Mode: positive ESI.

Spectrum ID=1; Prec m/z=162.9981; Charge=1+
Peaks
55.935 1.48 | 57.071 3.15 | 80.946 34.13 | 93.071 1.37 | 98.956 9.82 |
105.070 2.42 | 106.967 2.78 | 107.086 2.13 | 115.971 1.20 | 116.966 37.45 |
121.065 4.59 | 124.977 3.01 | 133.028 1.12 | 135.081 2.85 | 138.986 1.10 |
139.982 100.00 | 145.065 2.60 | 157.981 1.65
Likely inorganic or metal-containing ion. Eluted at 0.4 min.

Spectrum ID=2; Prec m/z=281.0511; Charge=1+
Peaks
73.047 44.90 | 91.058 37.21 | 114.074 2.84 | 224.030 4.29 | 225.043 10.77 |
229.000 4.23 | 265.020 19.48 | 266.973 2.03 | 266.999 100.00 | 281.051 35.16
Likely siloxane background ion. Eluted at 0.5 min.

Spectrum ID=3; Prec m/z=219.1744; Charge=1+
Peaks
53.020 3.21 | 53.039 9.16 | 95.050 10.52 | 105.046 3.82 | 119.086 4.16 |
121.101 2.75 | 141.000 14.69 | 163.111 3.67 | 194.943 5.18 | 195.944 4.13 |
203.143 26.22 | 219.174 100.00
Ion C15H23O+, likely [M+H]+ of C15H22O; structure open. Eluted at 0.7 min.
Peak assignments: 219.174 = C15H23O+ precursor | 203.143 = C14H19O+ (loss of CH4) | 121.101 = C9H13+ (loss of C6H10O) | 119.086 = C9H11+ (loss of C6H12O) | 95.050 = C6H7O+ (loss of C9H16) | 53.039 = C4H5+ (loss of C11H18O)

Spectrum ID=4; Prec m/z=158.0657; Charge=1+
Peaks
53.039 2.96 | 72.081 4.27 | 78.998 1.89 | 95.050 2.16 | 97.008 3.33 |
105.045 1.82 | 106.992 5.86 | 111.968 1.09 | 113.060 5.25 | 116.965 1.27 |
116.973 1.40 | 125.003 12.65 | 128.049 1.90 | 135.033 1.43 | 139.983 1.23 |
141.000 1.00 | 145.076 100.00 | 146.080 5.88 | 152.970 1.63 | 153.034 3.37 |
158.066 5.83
Unassigned. Eluted at 0.8 min.

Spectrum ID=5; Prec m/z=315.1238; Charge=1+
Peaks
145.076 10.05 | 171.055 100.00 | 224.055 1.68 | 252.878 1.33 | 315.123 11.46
Ion C19H15N4O+, likely [M+H]+ of C19H14N4O; structure open. Class: Quinolines and derivatives. Eluted at 0.8 min.
Candidates for C19H14N4O [M+H]+, with the chance of each: 1,3-di(quinolin-6-yl)urea, O=C(Nc1ccc2ncccc2c1)Nc1ccc2ncccc2c1, p=22% | 1,3-bis(1,8-naphthyridin-2-yl)propan-2-one, O=C(Cc1ccc2cccnc2n1)Cc1ccc2cccnc2n1, p=3% | something else, p=75%
Peak assignments: 315.123 = C19H15N4O+ precursor | 171.055 = C10H7N2O+ (loss of C9H8N2) | 145.076 = C9H9N2+ (loss of C10H6N2O)

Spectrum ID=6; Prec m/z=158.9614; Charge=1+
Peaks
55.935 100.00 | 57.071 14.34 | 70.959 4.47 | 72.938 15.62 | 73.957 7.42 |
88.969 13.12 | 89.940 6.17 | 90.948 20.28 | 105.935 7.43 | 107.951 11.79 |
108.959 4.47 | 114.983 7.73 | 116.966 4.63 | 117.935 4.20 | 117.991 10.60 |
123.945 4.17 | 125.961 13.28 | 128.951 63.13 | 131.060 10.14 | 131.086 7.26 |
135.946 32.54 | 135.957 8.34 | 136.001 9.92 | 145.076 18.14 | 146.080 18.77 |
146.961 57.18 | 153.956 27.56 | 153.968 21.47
Likely inorganic or metal-containing ion. Eluted at 0.8 min.

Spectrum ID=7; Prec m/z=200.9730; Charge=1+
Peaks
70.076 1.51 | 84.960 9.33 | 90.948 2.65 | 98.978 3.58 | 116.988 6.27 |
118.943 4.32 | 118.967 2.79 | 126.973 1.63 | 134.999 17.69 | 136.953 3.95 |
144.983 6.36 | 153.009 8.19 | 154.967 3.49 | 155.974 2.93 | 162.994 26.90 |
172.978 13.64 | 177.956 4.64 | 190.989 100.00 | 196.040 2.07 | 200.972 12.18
Probably not a sample metabolite as such: calcium adduct ion, CaC8H3NO3+. Eluted at 0.8 min.

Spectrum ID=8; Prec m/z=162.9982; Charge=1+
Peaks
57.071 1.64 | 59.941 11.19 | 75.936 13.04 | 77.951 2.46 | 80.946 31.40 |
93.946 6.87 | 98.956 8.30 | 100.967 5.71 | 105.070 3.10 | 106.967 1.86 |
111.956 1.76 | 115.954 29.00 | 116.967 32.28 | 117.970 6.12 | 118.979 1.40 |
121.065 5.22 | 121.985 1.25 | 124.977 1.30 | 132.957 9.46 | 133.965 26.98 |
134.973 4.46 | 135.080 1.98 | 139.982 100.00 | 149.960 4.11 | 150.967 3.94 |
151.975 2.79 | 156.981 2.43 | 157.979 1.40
Likely inorganic or metal-containing ion. Eluted at 0.8 min.

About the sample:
Mass spectrometer: Q Exactive HF
Preparation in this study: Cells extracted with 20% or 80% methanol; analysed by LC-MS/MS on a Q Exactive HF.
Run type: pooled QC
Title: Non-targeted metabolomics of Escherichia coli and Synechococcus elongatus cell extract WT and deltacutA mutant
